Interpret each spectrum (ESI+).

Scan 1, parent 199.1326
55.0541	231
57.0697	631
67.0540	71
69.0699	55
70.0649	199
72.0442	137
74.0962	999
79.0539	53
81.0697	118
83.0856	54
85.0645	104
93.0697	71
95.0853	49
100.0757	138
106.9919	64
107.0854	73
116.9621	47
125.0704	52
Small ions: 125.0704 C6H9N2O+, 107.0854 C8H11+, 93.0697 C7H9+, 85.0645 C5H9O+, 83.0856 C6H11+, 81.0697 C6H9+, 79.0539 C6H7+, 74.0962 C4H12N+, 69.0699 C5H9+, 67.0540 C5H7+, 57.0697 C4H9+, 55.0541 C4H7+. Elutes at 295 s.

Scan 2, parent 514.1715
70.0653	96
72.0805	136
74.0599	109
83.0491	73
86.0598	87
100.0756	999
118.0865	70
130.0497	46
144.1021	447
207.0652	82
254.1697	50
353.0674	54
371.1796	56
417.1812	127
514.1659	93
Small ions: 144.1021 C7H14NO2+, 118.0865 C5H12NO2+, 100.0756 C5H10NO+, 86.0598 C4H8NO+, 83.0491 C5H7O+, 74.0599 C3H8NO+, 72.0805 C4H10N+, 70.0653 C4H8N+. Elutes at 296 s.

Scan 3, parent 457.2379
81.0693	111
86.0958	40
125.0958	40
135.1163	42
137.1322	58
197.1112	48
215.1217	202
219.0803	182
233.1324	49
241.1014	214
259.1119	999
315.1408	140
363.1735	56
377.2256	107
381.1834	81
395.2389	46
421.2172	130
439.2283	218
Small ions: 137.1322 C10H17+, 81.0693 C6H9+. Elutes at 299 s.

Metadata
Species: Amycolatopsis japonicum
Mass spectrometer: Orbitrap ID-X
Preparation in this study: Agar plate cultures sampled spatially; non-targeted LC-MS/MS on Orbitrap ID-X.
Sample metadata: setting: agar plate
Title: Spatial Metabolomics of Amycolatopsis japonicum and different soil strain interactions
